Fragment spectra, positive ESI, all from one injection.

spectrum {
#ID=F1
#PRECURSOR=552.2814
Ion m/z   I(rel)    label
99.043    235       C5H7O2+
165.070   231       C13H9+
178.061   311       C8H8N3O2+
180.078   360       C10H12O3+•
190.066   457       C14H8N+
191.071   164
192.079   284       C14H10N+
193.049   151
193.078   209
194.096   346       C14H12N+
205.074   169       C14H9N2+
206.083   457       C14H10N2+•
207.091   999       C14H11N2+
221.116   146       C13H17O3+
235.096   870
236.061   142       C5H10N5O6+
236.103   240
237.106   169       C8H17N2O6+
245.136   142       C12H21O5+
291.148   688       C19H19N2O+
306.185   182       C21H24NO+
333.136   249       C21H19NO3+•
352.173   426       C18H26NO6+
362.222   226       C23H28N3O+
404.215   231       C21H30N3O5+
408.234   186       C22H34NO6+
418.227   226
436.245   369
}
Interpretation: Tentative composition C29H38N5O6+. Class: Carboxylic acids and derivatives. Eluted at 3.8 min.
Chance of each structure for C29H37N5O6 [M+H]+: CCCCC(=O)N(Cc1ccc(-c2ccccc2-c2nn[nH]n2)cc1)C(C(=O)OCOC(=O)OC(C)C)C(C)C (0.19); CCCCC(=O)N(Cc1ccc(-c2ccccc2-n2ncnn2)cc1)C(C(=O)OCOC(=O)OC(C)C)C(C)C (0.09); not listed (0.72)

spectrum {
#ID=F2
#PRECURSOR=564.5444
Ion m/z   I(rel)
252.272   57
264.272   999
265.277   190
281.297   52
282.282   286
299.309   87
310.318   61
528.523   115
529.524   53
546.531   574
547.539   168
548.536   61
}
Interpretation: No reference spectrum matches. No confident formula. Neutral losses: H2O to 546.531, 2 H2O to 528.523. Eluted at 9.7 min.

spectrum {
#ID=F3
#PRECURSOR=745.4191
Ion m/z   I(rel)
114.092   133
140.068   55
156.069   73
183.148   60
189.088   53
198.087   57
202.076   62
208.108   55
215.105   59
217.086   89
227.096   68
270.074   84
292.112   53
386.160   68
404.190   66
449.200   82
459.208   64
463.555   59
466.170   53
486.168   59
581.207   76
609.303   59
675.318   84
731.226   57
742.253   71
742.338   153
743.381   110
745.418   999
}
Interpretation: Tentative composition C32H66NaO17+. This ion alone may not settle the call. Eluted at 2.7 min.

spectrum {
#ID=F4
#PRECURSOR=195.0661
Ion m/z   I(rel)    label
89.037    78
89.056    51
105.073   81
108.082   94
117.032   214       C8H5O+ (loss of C2H6O3)
126.096   57
131.979   51
133.064   54        C9H9O+ (loss of CH2O3)
145.030   87
146.022   115
149.068   250
150.062   78
154.122   81
164.041   54
177.027   85
177.054   999       C10H9O3+ (loss of H2O)
178.056   263
178.120   103
185.076   97
}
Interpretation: C10H11O4+; most likely C10H10O4 as [M+H]+. No structure assigned. Eluted at 2.6 min.

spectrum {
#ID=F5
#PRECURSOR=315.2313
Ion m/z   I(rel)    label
93.068    41
107.084   21
109.098   13
123.043   54        C7H7O2+
123.115   37
135.117   60        C10H15+
149.057   31
160.052   15
161.094   14
165.092   16
181.117   32
191.136   17
193.001   14
193.122   198       C12H17O2+
194.129   39        C12H18O2+•
200.867   20
207.142   18
221.151   39
222.150   13
231.131   21
233.155   50
234.159   21
235.172   35
246.158   19
247.189   13
259.168   71        C17H23O2+ (loss of C4H8)
313.210   15
315.231   999       C21H31O2+ (precursor)
}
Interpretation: C21H31O2+; most likely C21H30O2 as [M+H]+. No structure assigned. This scan alone may not settle the call. Eluted at 6.3 min.
Chance of each structure for C21H30O2 [M+H]+: Cannabidiol, C=C(C)C1CCC(C)=CC1c1c(O)cc(CCCCC)cc1O (0.15); delta9-Tetrahydrocannabinol, CCCCCc1cc(O)c2c(c1)OC(C)(C)C1CCC(C)=CC21 (0.14); Abnormal cannabidiol, C=C(C)C1CCC(C)=CC1c1c(O)cc(O)cc1CCCCC (0.07); Isotetrahydrocannabinol, C=C(C)C1CCC2(C)CC1c1c(O)cc(CCCCC)cc1O2 (0.05); CC=CC1CCC(C)=CC1c1c(O)cc(CCCCC)cc1O (0.04); not listed (0.55)

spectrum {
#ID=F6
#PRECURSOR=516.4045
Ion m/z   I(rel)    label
109.118   24
123.042   45
123.116   75        C9H15+
126.021   23
130.049   37        C5H8NO3+
142.938   22
145.102   31
191.197   30
215.138   23
227.173   22
311.137   23
386.374   24
410.417   25
411.363   33        C29H47O+
414.385   22
438.376   35
439.358   140
440.395   26
442.376   42
452.388   54        C31H50NO+ (loss of CH2O2 + H2O)
453.372   35        C31H49O2+ (loss of CH5NO2)
456.392   43        C31H52O2+•
480.379   33        C32H50NO2+ (loss of 2 H2O)
481.377   42
498.185   24
498.394   353       C32H52NO3+ (loss of H2O)
499.395   91
516.405   999       C32H54NO4+ (precursor)
}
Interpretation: Composition C32H54NO4+; not identified further. This scan alone may not settle the call. Eluted at 8.0 min.

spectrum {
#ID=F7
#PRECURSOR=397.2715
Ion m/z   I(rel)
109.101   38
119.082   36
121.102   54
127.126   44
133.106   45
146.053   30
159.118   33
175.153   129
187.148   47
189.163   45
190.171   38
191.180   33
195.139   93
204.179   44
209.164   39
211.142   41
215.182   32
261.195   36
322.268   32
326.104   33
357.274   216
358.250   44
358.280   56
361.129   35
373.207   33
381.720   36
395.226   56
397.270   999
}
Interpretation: Tentative composition C24H38NaO3+. This scan alone may not settle the call. Eluted at 3.4 min.

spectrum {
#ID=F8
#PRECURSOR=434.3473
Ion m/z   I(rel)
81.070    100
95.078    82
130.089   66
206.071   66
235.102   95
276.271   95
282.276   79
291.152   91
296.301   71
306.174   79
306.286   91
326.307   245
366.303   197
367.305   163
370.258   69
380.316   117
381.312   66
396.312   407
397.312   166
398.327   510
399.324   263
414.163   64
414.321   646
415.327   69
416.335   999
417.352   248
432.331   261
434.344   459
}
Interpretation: Tentative composition C23H48NO6+. Eluted at 4.4 min.

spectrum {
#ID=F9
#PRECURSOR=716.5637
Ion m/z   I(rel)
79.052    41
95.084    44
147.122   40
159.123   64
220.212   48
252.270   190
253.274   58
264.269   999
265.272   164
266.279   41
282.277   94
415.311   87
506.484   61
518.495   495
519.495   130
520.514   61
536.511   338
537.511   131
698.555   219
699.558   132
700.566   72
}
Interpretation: Composition C40H78NO9+; not identified further. This scan alone may not settle the call. Eluted at 8.4 min.

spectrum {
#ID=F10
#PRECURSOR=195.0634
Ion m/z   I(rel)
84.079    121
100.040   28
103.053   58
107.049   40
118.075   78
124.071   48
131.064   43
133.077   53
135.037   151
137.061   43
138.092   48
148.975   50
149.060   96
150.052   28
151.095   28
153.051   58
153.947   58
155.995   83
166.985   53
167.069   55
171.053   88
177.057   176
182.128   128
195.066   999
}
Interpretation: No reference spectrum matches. No confident formula. Neutral losses: C2H2O to 153.051. Small ions: 100.040 C4H6NO2+. Eluted at 1.0 min.

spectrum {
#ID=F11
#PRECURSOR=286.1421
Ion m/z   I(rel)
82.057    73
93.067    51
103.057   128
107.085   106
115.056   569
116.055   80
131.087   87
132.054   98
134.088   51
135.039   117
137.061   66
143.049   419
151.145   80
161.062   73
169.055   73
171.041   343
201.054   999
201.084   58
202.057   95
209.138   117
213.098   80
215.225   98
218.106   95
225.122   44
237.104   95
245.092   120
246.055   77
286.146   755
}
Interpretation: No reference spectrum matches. No confident formula. Small ions: 107.085 C8H11+. Eluted at 3.8 min.

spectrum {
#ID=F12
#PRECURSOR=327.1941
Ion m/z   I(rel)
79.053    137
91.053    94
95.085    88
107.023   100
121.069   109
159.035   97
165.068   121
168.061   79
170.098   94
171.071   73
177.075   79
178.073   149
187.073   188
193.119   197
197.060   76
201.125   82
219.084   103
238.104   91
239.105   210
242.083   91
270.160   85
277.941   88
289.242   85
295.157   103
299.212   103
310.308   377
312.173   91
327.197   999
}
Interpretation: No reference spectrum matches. No confident formula. Small ions: 95.085 C7H11+, 91.053 C7H7+, 79.053 C6H7+. Commonly read as 91.053 (benzyl or tropylium), though other structures fit. Eluted at 4.9 min.

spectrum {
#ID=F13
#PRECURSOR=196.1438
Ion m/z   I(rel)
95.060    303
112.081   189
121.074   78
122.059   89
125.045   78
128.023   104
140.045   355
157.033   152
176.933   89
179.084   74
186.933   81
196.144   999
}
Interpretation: Tentative composition C10H18N3O+. This scan alone may not settle the call. Eluted at 0.8 min.

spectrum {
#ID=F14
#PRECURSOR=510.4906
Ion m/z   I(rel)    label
77.035    44
82.064    140       C5H8N+
109.102   61        C8H13+
110.097   63
111.078   75
135.115   42
236.206   68
236.237   999       C16H30N+
237.246   190
251.266   48
252.262   52
254.248   110       C16H32NO+
255.252   40
264.269   736       C18H34N+
265.278   77
266.281   50
282.277   175       C18H36NO+
314.278   44
475.488   57
490.979   40
492.484   112
493.485   46
494.483   55
}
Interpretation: A weak lead: Cer 32:1;O2, C32H63NO3, [M+H]+. This scan alone may not settle the call. Eluted at 9.0 min.

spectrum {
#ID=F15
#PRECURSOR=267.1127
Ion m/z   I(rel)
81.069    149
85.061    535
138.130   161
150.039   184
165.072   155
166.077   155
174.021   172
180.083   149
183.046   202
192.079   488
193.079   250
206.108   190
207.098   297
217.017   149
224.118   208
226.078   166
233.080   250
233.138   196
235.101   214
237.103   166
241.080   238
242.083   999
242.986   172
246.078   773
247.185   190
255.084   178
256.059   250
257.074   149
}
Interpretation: Tentative composition C16H15N2O2+. Some main peaks are unassigned, so the spectrum may be mixed. Eluted at 3.7 min.

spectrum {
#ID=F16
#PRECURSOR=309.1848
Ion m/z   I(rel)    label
161.057   44
165.068   75        C13H9+
166.075   134
194.077   73
196.049   43
207.081   51
208.087   77
209.098   170
210.100   55
222.067   76
223.081   44
237.092   180
238.097   52
253.121   44        C17H17O2+ (loss of C4H8)
294.108   42
294.161   999       C20H22O2+•
295.165   284
309.183   199       C21H25O2+ (precursor)
}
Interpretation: Tentative composition C21H25O2+. Eluted at 4.8 min.

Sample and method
Species: Homo sapiens
Mass spectrometer: maXis
Method: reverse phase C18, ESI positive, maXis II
Extract: methanol-water (1:1)
Material: feces
Clinical group: liver cirrhosis
Project: twin study
Repository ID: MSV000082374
